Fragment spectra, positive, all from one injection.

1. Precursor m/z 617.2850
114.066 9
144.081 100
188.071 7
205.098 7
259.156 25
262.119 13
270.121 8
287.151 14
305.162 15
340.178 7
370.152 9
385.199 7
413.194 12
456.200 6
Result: By mass alone: 144.081 C10H10N+, 114.066 C4H8N3O+. tR 222 s.

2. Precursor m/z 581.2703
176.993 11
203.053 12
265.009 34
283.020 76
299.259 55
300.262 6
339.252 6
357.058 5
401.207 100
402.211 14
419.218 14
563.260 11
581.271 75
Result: Likely the lipid LPI 15:0 (C24H47O12P, [M+Na]+). tR 415 s.
Peaks:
- 176.993: C3H7NaO5P+
- 203.053: C6H12NaO6+
- 265.009: C6H11NaO8P+
- 283.020: C6H13NaO9P+
- 299.259: C18H35O3+
- 339.252: C18H36NaO4+
- 357.058: C11H18O11P+
- 401.207: C18H35NaO6P+
- 419.218: C18H37NaO7P+
- 563.260: C24H45NaO11P+ (H2O lost)
- 581.271: C24H47NaO12P+ precursor

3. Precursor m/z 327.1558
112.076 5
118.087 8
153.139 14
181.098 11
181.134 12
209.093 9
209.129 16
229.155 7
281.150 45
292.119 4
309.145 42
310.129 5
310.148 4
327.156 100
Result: Likely formula C15H22N2O6 ([M+H]+, ion C15H23N2O6+). tR 97 s.
Peaks:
- 112.076: C6H10NO+
- 118.087: C5H12NO2+
- 153.139: C9H17N2+
- 181.098: C9H13N2O2+
- 181.134: C10H17N2O+
- 209.093: C10H13N2O3+
- 209.129: C11H17N2O2+
- 229.155: C11H21N2O3+ (C4H2O3 lost)
- 281.150: C14H21N2O4+ (CH2O2 lost)
- 292.119: C15H18NO5+ (H2O + NH3 lost)
- 309.145: C15H21N2O5+ (H2O lost)
- 310.129: C15H20NO6+ (NH3 lost)
- 327.156: C15H23N2O6+ precursor

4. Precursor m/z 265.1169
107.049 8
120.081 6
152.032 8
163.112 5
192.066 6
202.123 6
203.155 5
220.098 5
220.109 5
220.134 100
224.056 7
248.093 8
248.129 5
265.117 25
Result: Tentative composition C11H18N2NaO4+. This scan alone may not settle the call. Much of the strong signal is not assigned to this ion. tR 116 s.

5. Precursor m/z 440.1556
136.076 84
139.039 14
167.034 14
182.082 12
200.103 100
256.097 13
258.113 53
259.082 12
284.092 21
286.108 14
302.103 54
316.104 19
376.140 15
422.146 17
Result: Likely formula C20H25NO10 ([M+H]+, ion C20H26NO10+). tR 133 s.
Peaks:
- 136.076: C8H10NO+
- 139.039: C7H7O3+
- 167.034: C8H7O4+
- 182.082: C9H12NO3+
- 256.097: C15H14NO3+
- 258.113: C15H16NO3+
- 259.082: C11H15O7+
- 286.108: C16H16NO4+
- 302.103: C16H16NO5+
- 316.104: C13H18NO8+
- 376.140: C19H22NO7+ (CH2O2 + H2O lost)
- 422.146: C20H24NO9+ (H2O lost)

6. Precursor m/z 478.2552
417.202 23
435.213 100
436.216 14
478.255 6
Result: A weak lead: LPE 15:0;O, C20H42NO8P, [M+Na]+. tR 377 s.
Peaks:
- 417.202: C18H35NaO7P+ (C2H7NO lost)
- 435.213: C18H37NaO8P+ (C2H5N lost)
- 478.255: C20H42NNaO8P+ precursor

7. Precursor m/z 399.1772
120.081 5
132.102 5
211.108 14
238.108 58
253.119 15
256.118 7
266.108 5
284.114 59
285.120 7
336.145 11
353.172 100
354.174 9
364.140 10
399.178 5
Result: Tentative composition C18H27N2O8+. tR 198 s.
Peaks:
- 132.102: C6H14NO2+
- 211.108: C10H15N2O3+
- 238.108: C12H16NO4+
- 253.119: C12H17N2O4+
- 256.118: C12H18NO5+
- 284.114: C13H18NO6+
- 336.145: C17H22NO6+ (CH5NO2 lost)
- 353.172: C17H25N2O6+ (CH2O2 lost)
- 364.140: C18H22NO7+ (H2O + NH3 lost)
- 399.178: C18H27N2O8+ precursor

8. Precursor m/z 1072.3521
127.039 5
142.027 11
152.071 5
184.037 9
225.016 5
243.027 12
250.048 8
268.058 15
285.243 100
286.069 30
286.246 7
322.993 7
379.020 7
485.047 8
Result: By mass alone: 152.071 C8H10NO2+, 127.039 C6H7O3+. tR 360 s.

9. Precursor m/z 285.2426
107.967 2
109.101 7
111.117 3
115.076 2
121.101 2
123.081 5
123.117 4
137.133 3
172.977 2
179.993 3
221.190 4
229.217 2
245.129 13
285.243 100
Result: By mass alone: 137.133 C10H17+, 123.117 C9H15+, 115.076 C6H11O2+, 111.117 C8H15+, 109.101 C8H13+. tR 394 s.

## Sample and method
Source: Streptomyces atratus
Acquired on: Q Exactive
Sample metadata: material: culture supernatant; medium: R2A; strain: Streptomyces atratus; method: C18 reverse phase, positive mode, Q Exactive; extract: methanol-water (1:1)
Dataset: Populus trees 153 microbial isolates
Tags: Populus tree, Plant-microbiome
